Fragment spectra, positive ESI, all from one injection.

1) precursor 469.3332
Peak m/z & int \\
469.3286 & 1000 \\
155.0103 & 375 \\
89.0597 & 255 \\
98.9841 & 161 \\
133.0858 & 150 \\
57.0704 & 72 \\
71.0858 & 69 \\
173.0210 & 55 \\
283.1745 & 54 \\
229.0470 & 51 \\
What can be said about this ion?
Fragments with one fitting formula: 89.0597 C4H9O2+, 71.0858 C5H11+, 57.0704 C4H9+. Commonly read as 89.0597 (polyethylene glycol unit), though other structures fit. RT = 5.4 min

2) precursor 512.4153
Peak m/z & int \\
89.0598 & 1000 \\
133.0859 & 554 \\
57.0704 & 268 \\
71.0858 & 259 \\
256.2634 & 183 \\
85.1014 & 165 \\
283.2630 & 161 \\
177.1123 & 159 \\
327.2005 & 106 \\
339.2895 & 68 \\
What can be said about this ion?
[M+NH4]+ of C26H54O8; a weak lead is Dodecylheptaglycol, CCCCCCCCCCCCOCCOCCOCCOCCOCCOCCOCCO or something close to it. Likely class: Organooxygen compounds. (p = 0.52). RT = 5.5 min.
Fragment ions: 57.0704 = C4H9+ | 71.0858 = C5H11+ | 85.1014 = C6H13+ | 89.0598 = C4H9O2+ | 133.0859 = C6H13O3+ | 177.1123 = C8H17O4+ | 256.2634 = C16H34NO+ | 327.2005 = C14H31O8+
Candidates for C26H54O8 [M+NH4]+, with the chance of each: Dodecylheptaglycol, CCCCCCCCCCCCOCCOCCOCCOCCOCCOCCOCCO (0.52) | other (0.48)

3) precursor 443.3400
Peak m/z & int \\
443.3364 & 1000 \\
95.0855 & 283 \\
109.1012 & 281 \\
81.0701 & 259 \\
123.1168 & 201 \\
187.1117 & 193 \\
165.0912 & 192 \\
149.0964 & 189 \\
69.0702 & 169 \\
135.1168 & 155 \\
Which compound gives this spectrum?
Fragments with one fitting formula: 135.1168 C10H15+, 123.1168 C9H15+, 109.1012 C8H13+, 95.0855 C7H11+, 81.0701 C6H9+, 69.0702 C5H9+. Tentative formulas, best first: C25H47O6+ 0.29. RT = 5.6 min

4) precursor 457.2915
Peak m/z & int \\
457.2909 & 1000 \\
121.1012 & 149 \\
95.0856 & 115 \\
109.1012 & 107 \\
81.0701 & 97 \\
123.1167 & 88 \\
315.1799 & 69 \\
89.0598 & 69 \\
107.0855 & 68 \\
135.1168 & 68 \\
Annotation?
Fragments with one fitting formula: 135.1168 C10H15+, 123.1167 C9H15+, 121.1012 C9H13+, 109.1012 C8H13+, 107.0855 C8H11+, 95.0856 C7H11+, 89.0598 C4H9O2+, 81.0701 C6H9+. Commonly read as 89.0598 (polyethylene glycol unit), though other structures fit. Tentative formulas, best first: C23H41N2O7+ 0.16. RT = 5.4 min

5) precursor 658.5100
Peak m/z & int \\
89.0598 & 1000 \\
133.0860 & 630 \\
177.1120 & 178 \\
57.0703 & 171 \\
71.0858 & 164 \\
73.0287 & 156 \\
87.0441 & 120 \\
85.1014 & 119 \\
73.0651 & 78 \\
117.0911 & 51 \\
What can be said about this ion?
[M+NH4]+ of C33H68O11; a weak lead is C13-Alcohol-10-ethoxylate, CCCCCCCCCCCCCOCCOCCOCCOCCOCCOCCOCCOCCOCCOCCO or something close to it. Likely class: Organooxygen compounds. (p = 0.52). RT = 5.6 min.
Fragment ions: 57.0703 = C4H9+ | 71.0858 = C5H11+ | 73.0287 = C3H5O2+ | 73.0651 = C4H9O+ | 85.1014 = C6H13+ | 87.0441 = C4H7O2+ | 89.0598 = C4H9O2+ | 117.0911 = C6H13O2+ | 133.0860 = C6H13O3+ | 177.1120 = C8H17O4+
Candidates for C33H68O11 [M+NH4]+, with the chance of each: C13-Alcohol-10-ethoxylate, CCCCCCCCCCCCCOCCOCCOCCOCCOCCOCCOCCOCCOCCOCCO (0.38) | CC(C)CCCCCCCCCCOCCOCCOCCOCCOCCOCCOCCOCCOCCOCCO (0.04) | other (0.58)

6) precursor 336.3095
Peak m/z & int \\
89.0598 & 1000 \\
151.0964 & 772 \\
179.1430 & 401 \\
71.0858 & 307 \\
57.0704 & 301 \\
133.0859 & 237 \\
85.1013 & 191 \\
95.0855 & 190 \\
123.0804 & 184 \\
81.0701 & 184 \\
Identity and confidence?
Likely Triethylene Glycol Monododecyl Ether, CCCCCCCCCCCCOCCOCCOCCO or a close isomer (C18H38O4, [M+NH4]+). Likely class: Organooxygen compounds. (p = 0.75). RT = 5.5 min.
Fragment ions: 57.0704 = C4H9+ | 71.0858 = C5H11+ | 81.0701 = C6H9+ | 85.1013 = C6H13+ | 95.0855 = C7H11+ | 123.0804 = C8H11O+ | 151.0964 = C6H15O4+ | 179.1430 = C12H19O+
Candidates for C18H38O4 [M+NH4]+, with the chance of each: Triethylene Glycol Monododecyl Ether, CCCCCCCCCCCCOCCOCCOCCO (0.75) | 2-[2-[2-(10-methylundecoxy)ethoxy]ethoxy]ethanol, CC(C)CCCCCCCCCOCCOCCOCCO (0.03) | other (0.22)

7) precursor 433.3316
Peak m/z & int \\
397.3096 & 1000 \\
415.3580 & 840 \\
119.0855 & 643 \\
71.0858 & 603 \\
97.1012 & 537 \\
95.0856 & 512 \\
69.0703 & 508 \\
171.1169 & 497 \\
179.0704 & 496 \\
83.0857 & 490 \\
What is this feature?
Best ion formula, uncertain: C27H45O4+. (p = 0.71). RT = 5.4 min.
Fragment ions: 69.0703 = C5H9+ | 71.0858 = C5H11+ | 83.0857 = C6H11+ | 95.0856 = C7H11+ | 97.1012 = C7H13+ | 119.0855 = C9H11+ | 171.1169 = C13H15+ | 179.0704 = C10H11O3+ | 397.3096 = C27H41O2+ loss of 2 H2O
Candidates for C27H44O4 [M+H]+, with the chance of each: CC(C)CCCC(C)C1CCC2C3CC(=O)OC45OC4C(O)CCC5(C)C3CCC12C (0.06) | Calcitetrol, C=C1C(=CC=C2CCCC3(C)C2CCC3C(C)CCC(O)C(C)(C)O)CC(O)CC1O (0.06) | other (0.88)

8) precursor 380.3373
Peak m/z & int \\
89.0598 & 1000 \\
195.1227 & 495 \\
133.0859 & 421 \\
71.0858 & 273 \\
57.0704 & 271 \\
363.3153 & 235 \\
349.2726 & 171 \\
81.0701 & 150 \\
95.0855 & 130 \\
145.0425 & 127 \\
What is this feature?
Likely 3,6,9,12-Tetraoxatetracosan-1-ol, CCCCCCCCCCCCOCCOCCOCCOCCO or a close isomer (C20H42O5, [M+NH4]+). Likely class: Organooxygen compounds. This scan alone may not settle the call. (p = 0.77). RT = 5.5 min.
Fragment ions: 57.0704 = C4H9+ | 71.0858 = C5H11+ | 81.0701 = C6H9+ | 95.0855 = C7H11+ | 195.1227 = C8H19O5+
Candidates for C20H42O5 [M+NH4]+, with the chance of each: 3,6,9,12-Tetraoxatetracosan-1-ol, CCCCCCCCCCCCOCCOCCOCCOCCO (0.77) | 2-[2-[2-[2-(3-methylundecoxy)ethoxy]ethoxy]ethoxy]ethanol, CCCCCCCCC(C)CCOCCOCCOCCOCCO (0.05) | other (0.18)

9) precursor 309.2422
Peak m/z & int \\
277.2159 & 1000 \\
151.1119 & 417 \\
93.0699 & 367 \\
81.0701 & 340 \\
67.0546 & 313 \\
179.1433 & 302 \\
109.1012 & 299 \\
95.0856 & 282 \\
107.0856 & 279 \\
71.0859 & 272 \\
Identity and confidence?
Likely the lipid FA 18:3;O methyl ester (C19H32O3, [M+H]+). (p = 0.75). RT = 5.6 min.
Fragment ions: 67.0546 = C5H7+ | 71.0859 = C5H11+ | 81.0701 = C6H9+ | 93.0699 = C7H9+ | 95.0856 = C7H11+ | 107.0856 = C8H11+ | 109.1012 = C8H13+ | 151.1119 = C10H15O+ | 179.1433 = C12H19O+ | 277.2159 = C18H29O2+ loss of CH4O

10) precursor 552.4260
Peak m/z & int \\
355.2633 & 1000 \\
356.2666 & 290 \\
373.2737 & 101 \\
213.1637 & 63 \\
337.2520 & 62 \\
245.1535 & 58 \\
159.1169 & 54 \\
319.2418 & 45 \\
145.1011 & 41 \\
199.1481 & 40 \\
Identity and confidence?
Composition C32H58NO6+; not identified further. Some main peaks are unassigned, so the spectrum may be mixed. RT = 5.5 min

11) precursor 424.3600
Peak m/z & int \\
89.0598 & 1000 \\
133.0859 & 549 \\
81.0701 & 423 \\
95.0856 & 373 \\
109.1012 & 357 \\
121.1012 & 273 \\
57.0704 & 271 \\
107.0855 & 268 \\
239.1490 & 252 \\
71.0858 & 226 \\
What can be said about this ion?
Likely Laureth-5, CCCCCCCCCCCCOCCOCCOCCOCCOCCO or a close isomer (C22H46O6, [M+NH4]+). Likely class: Organooxygen compounds. (p = 0.73). RT = 5.5 min.
Fragment ions: 57.0704 = C4H9+ | 71.0858 = C5H11+ | 81.0701 = C6H9+ | 95.0856 = C7H11+ | 107.0855 = C8H11+ | 109.1012 = C8H13+ | 121.1012 = C9H13+ | 239.1490 = C10H23O6+
Candidates for C22H46O6 [M+NH4]+, with the chance of each: Laureth-5, CCCCCCCCCCCCOCCOCCOCCOCCOCCO (0.18) | CCCCCCCCCCC(C)OCCOCCOCCOCCOCCO (0.08) | CCCCCCCCCC(CC)OCCOCCOCCOCCOCCO (0.05) | other (0.69)

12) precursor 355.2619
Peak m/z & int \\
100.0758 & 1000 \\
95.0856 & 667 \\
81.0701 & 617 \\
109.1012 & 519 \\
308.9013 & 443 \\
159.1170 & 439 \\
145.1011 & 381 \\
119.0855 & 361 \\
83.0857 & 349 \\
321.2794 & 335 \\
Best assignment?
Composition C24H35O2+; not identified further. (p = 1.00). RT = 5.5 min.
Fragment ions: 81.0701 = C6H9+ | 83.0857 = C6H11+ | 95.0856 = C7H11+ | 109.1012 = C8H13+ | 119.0855 = C9H11+ | 145.1011 = C11H13+ | 159.1170 = C12H15+
Candidates for C24H38O4 [M+H-2H2O]+, with the chance of each: Apocholic acid, CC(CCC(=O)O)C1CCC2=C3CCC4CC(O)CCC4(C)C3CC(O)C21C (0.10) | other (0.90)

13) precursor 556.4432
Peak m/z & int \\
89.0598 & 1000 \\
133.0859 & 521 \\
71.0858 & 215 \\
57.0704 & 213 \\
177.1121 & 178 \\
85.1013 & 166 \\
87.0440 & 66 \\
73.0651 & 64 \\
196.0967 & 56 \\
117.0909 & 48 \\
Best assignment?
Likely Octaethylene glycol monododecyl ether, CCCCCCCCCCCCOCCOCCOCCOCCOCCOCCOCCOCCO or a close isomer (C28H58O9, [M+NH4]+). Likely class: Organooxygen compounds. (p = 0.73). RT = 5.5 min.
Fragment ions: 57.0704 = C4H9+ | 71.0858 = C5H11+ | 73.0651 = C4H9O+ | 85.1013 = C6H13+ | 87.0440 = C4H7O2+ | 89.0598 = C4H9O2+ | 117.0909 = C6H13O2+ | 133.0859 = C6H13O3+ | 177.1121 = C8H17O4+ | 196.0967 = C10H14NO3+
Candidates for C28H58O9 [M+NH4]+, with the chance of each: Octaethylene glycol monododecyl ether, CCCCCCCCCCCCOCCOCCOCCOCCOCCOCCOCCOCCO (0.73) | other (0.27)

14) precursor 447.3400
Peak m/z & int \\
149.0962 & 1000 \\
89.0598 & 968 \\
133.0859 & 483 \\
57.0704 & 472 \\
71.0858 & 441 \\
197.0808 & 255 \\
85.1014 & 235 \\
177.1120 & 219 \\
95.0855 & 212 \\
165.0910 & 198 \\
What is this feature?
Fragments with one fitting formula: 95.0855 C7H11+, 89.0598 C4H9O2+, 85.1014 C6H13+, 71.0858 C5H11+, 57.0704 C4H9+. Commonly read as 89.0598 (polyethylene glycol unit), though other structures fit. Tentative formulas, best first: C23H47N2O6+ 0.29. RT = 5.4 min

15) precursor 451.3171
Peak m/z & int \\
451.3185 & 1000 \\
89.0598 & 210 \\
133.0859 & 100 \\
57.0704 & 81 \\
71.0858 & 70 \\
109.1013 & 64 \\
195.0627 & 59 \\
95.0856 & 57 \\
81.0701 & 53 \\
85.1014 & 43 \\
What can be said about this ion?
Best ion formula, uncertain: C30H43O3+. This scan alone may not settle the call. (p = 0.61). RT = 5.5 min.
Fragment ions: 57.0704 = C4H9+ | 71.0858 = C5H11+ | 81.0701 = C6H9+ | 85.1014 = C6H13+ | 95.0856 = C7H11+ | 109.1013 = C8H13+ | 451.3185 = C30H43O3+ (precursor)

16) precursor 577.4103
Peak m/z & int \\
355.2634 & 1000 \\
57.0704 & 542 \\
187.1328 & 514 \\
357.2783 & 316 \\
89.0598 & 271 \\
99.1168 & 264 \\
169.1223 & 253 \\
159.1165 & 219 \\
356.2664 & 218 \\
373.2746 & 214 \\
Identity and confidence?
Best ion formula, uncertain: C34H57O7+. (p = 0.56). RT = 5.4 min.
Fragment ions: 57.0704 = C4H9+ | 99.1168 = C7H15+ | 159.1165 = C12H15+ | 169.1223 = C10H17O2+ | 187.1328 = C10H19O3+ | 355.2634 = C24H35O2+ | 357.2783 = C24H37O2+ | 373.2746 = C24H37O3+

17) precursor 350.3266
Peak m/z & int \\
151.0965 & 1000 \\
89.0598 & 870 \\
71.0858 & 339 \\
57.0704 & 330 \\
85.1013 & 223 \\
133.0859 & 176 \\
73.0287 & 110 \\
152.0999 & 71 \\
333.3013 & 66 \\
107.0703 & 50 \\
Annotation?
[M+NH4]+ of C19H40O4; a weak lead is 2-[2-(2-tridecoxyethoxy)ethoxy]ethanol, CCCCCCCCCCCCCOCCOCCOCCO or something close to it. Likely class: Organooxygen compounds. (p = 0.58). RT = 5.5 min.
Fragment ions: 57.0704 = C4H9+ | 71.0858 = C5H11+ | 73.0287 = C3H5O2+ | 85.1013 = C6H13+ | 107.0703 = C4H11O3+ | 151.0965 = C6H15O4+ | 333.3013 = C19H41O4+ loss of NH3
Candidates for C19H40O4 [M+NH4]+, with the chance of each: 2-[2-(2-tridecoxyethoxy)ethoxy]ethanol, CCCCCCCCCCCCCOCCOCCOCCO (0.58) | 2-[2-[2-(11-methyldodecoxy)ethoxy]ethoxy]ethanol, CC(C)CCCCCCCCCCOCCOCCOCCO (0.07) | other (0.35)

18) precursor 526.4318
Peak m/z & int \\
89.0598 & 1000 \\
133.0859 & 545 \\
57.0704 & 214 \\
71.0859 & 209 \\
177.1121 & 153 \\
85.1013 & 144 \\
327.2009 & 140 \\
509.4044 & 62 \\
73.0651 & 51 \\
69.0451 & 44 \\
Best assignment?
[M+NH4]+ of C27H56O8; a weak lead is CCCCCCCCCCCCCOCCOCCOCCOCCOCCOCCOCCO or something close to it. Likely class: Organooxygen compounds. (p = 0.68). RT = 5.6 min.
Fragment ions: 57.0704 = C4H9+ | 71.0859 = C5H11+ | 73.0651 = C4H9O+ | 85.1013 = C6H13+ | 327.2009 = C14H31O8+ | 509.4044 = C27H57O8+ loss of NH3
Candidates for C27H56O8 [M+NH4]+, with the chance of each: CCCCCCCCCCCCCOCCOCCOCCOCCOCCOCCOCCO (0.68) | CC(C)CCCCCCCCCCOCCOCCOCCOCCOCCOCCOCCO (0.04) | other (0.28)

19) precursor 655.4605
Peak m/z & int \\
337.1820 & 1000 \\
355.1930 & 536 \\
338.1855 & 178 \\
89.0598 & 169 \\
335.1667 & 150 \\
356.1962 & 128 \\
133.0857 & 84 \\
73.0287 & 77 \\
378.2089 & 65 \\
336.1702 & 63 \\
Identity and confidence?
Fragments with one fitting formula: 89.0598 C4H9O2+, 73.0287 C3H5O2+. Commonly read as 89.0598 (polyethylene glycol unit), though other structures fit. Tentative formulas, best first: C37H67O7S+ 0.42. RT = 5.4 min

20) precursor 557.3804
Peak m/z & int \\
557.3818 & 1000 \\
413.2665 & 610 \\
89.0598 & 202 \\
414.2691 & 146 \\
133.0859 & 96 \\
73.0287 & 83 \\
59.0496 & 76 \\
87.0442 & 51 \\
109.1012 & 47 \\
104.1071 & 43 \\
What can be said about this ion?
C32H54NaO6+; most likely C32H54O6 as [M+Na]+. No structure assigned. This scan alone may not settle the call. (p = 0.85). RT = 5.5 min.
Fragment ions: 59.0496 = C3H7O+ | 73.0287 = C3H5O2+ | 87.0442 = C4H7O2+ | 109.1012 = C8H13+ | 413.2665 = C24H38NaO4+ | 557.3818 = C32H54NaO6+ (precursor)
Candidates for C32H54O6 [M+Na]+, with the chance of each: CCCCCCCC(=O)OC1CCC2(C)C(C1)CC(O)C1C2CC(O)C2(C)C(C(C)CCC(=O)O)CCC12 (0.39) | CCCCCCOC(=O)CCCC(C)(C)c1cc(O)c(C(C)(C)CCCC(=O)OCCCCCC)cc1O (0.07) | other (0.54)

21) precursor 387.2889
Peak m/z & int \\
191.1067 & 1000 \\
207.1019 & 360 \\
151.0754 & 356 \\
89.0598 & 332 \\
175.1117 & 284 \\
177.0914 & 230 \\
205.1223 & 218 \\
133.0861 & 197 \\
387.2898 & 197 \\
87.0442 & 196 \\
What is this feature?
Best ion formula, uncertain: C25H39O3+. (p = 0.57). RT = 5.5 min.
Fragment ions: 87.0442 = C4H7O2+ | 151.0754 = C9H11O2+ | 175.1117 = C12H15O+ | 177.0914 = C11H13O2+ | 191.1067 = C12H15O2+ | 205.1223 = C13H17O2+ | 207.1019 = C12H15O3+ | 387.2898 = C25H39O3+ (precursor)
Candidates for C25H38O3 [M+H]+, with the chance of each: Luffariellolide, CC(=CCCC1=CC(=O)OC1O)CCC=C(C)CCC1=C(C)CCCC1(C)C (0.14) | CC(C)CC1CC2(CCC3CC2C3(C)C)OC2=C1C(=O)C(C)(C)C(=O)C2(C)C (0.06) | C=CC1(CCC=C(C)C)CC(CC(C)C)C2=C(O1)C(C)(C)C(=O)C(C)(C)C2=O (0.06) | other (0.74)

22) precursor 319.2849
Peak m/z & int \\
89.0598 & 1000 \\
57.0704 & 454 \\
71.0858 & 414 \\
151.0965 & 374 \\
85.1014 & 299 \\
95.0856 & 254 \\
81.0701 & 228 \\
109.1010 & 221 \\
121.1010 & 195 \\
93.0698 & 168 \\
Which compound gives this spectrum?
Likely Triethylene Glycol Monododecyl Ether, CCCCCCCCCCCCOCCOCCOCCO or a close isomer (C18H38O4, [M+H]+). Likely class: Organooxygen compounds. (p = 0.77). RT = 5.5 min.
Fragment ions: 57.0704 = C4H9+ | 71.0858 = C5H11+ | 81.0701 = C6H9+ | 85.1014 = C6H13+ | 93.0698 = C7H9+ | 95.0856 = C7H11+ | 109.1010 = C8H13+ | 121.1010 = C9H13+ | 151.0965 = C6H15O4+
Candidates for C18H38O4 [M+H]+, with the chance of each: Triethylene Glycol Monododecyl Ether, CCCCCCCCCCCCOCCOCCOCCO (0.77) | other (0.23)

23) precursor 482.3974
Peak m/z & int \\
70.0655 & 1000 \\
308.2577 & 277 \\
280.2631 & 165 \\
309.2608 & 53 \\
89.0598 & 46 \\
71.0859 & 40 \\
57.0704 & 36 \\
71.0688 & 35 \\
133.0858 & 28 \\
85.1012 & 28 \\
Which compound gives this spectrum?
Tentative formulas, best first: C27H52N3O4+ 0.58. If right, neutral C27H51N3O4, [M+H]+. If C27H52N3O4+: fragment formulas: 308.2577 C19H34NO2+, 280.2631 C18H34NO+, 70.0655 C4H8N+. RT = 5.5 min

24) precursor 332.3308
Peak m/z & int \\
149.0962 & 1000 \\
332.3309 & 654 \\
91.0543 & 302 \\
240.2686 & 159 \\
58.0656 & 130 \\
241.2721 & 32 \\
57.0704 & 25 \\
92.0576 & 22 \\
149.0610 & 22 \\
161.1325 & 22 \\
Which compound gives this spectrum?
Likely Benzyl-dimethyl-tetradecylammonium, CCCCCCCCCCCCCC[N+](C)(C)Cc1ccccc1 or a close isomer (C23H42N, [M]+). RT = 5.5 min

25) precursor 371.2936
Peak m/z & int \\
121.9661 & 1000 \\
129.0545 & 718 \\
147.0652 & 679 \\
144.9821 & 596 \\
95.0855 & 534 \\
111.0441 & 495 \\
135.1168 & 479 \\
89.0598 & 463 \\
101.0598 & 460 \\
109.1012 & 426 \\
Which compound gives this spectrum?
Best ion formula, uncertain: C25H39O2+. (p = 0.90). RT = 5.5 min.
Fragment ions: 95.0855 = C7H11+ | 101.0598 = C5H9O2+ | 109.1012 = C8H13+ | 111.0441 = C6H7O2+ | 135.1168 = C10H15+

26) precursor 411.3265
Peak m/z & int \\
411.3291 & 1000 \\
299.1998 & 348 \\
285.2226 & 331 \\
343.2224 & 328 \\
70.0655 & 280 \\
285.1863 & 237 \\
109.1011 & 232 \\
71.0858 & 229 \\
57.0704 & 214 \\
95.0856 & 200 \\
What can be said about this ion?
Fragments with one fitting formula: 109.1011 C8H13+, 95.0856 C7H11+, 71.0858 C5H11+, 70.0655 C4H8N+, 57.0704 C4H9+. Commonly read as 70.0655 (proline immonium), though other structures fit. RT = 5.5 min

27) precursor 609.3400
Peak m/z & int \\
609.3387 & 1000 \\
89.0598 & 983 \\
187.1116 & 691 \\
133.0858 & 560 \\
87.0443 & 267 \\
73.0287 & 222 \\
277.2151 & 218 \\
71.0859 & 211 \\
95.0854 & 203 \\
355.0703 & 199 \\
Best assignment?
[M+Na]+ of C34H50O8, probably Cc1cc(CCC(=O)OCCOCCOCCOC(=O)CCc2cc(C)c(O)c(C(C)(C)C)c2)cc(C(C)(C)C)c1O. Likely class: Benzene and substituted derivatives. This ion alone may not settle the call. (p = 0.77). RT = 5.6 min.
Fragment ions: 71.0859 = C5H11+ | 73.0287 = C3H5O2+ | 87.0443 = C4H7O2+ | 95.0854 = C7H11+ | 187.1116 = C13H15O+ | 609.3387 = C34H50NaO8+ (precursor)

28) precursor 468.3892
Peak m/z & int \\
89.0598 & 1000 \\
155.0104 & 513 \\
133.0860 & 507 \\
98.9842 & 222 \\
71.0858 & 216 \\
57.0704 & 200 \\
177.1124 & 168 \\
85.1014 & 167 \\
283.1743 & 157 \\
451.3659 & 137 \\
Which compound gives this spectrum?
C24H54NO7+; most likely C24H50O7 as [M+NH4]+. No structure assigned. Likely class: Organooxygen compounds. (p = 0.81). RT = 5.5 min.
Fragment ions: 57.0704 = C4H9+ | 71.0858 = C5H11+ | 85.1014 = C6H13+ | 283.1743 = C12H27O7+ | 451.3659 = C24H51O7+ loss of NH3
Candidates for C24H50O7 [M+NH4]+, with the chance of each: Hexaethylene glycol monododecyl ether, CCCCCCCCCCCCOCCOCCOCCOCCOCCOCCO (0.16) | CCCCCCCC(CCCC)OCCOCCOCCOCCOCCOCCO (0.06) | CCCCCCCCCCC(C)OCCOCCOCCOCCOCCOCCO (in silico) (0.05) | other (0.73)

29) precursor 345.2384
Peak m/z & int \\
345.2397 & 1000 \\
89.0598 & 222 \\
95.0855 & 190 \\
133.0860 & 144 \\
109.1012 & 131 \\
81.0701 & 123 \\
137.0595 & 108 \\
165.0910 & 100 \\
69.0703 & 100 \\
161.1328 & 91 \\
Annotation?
Fragments with one fitting formula: 161.1328 C12H17+, 109.1012 C8H13+, 95.0855 C7H11+, 89.0598 C4H9O2+, 81.0701 C6H9+, 69.0703 C5H9+. Commonly read as 89.0598 (polyethylene glycol unit), though other structures fit. Tentative formulas, best first: C17H33N2O5+ 0.47. RT = 5.4 min

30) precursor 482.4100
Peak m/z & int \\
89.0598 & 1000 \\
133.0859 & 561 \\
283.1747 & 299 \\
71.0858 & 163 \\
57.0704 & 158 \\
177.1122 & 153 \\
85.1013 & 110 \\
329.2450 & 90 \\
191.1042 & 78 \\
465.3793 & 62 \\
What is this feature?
C25H56NO7+; most likely C25H52O7 as [M+NH4]+. No structure assigned. Likely class: Organooxygen compounds. (p = 0.87). RT = 5.6 min.
Fragment ions: 57.0704 = C4H9+ | 71.0858 = C5H11+ | 85.1013 = C6H13+ | 283.1747 = C12H27O7+ | 465.3793 = C25H53O7+ loss of NH3
Candidates for C25H52O7 [M+NH4]+, with the chance of each: CCCCCCCCCCCCCOCCOCCOCCOCCOCCOCCO (0.28) | CCCCCCCCCCCC(C)OCCOCCOCCOCCOCCOCCO (in silico) (0.06) | other (0.66)

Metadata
Sample origin: Rattus norvegicus
MS platform: Q Exactive
Preparation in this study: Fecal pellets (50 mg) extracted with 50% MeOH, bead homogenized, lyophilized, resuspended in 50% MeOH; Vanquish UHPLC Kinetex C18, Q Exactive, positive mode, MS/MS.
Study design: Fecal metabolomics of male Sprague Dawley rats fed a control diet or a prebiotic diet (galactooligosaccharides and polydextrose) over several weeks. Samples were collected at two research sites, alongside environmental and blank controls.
Material: feces
Title: ONR RatStudy
Keywords: Sleep Deprivation
Repository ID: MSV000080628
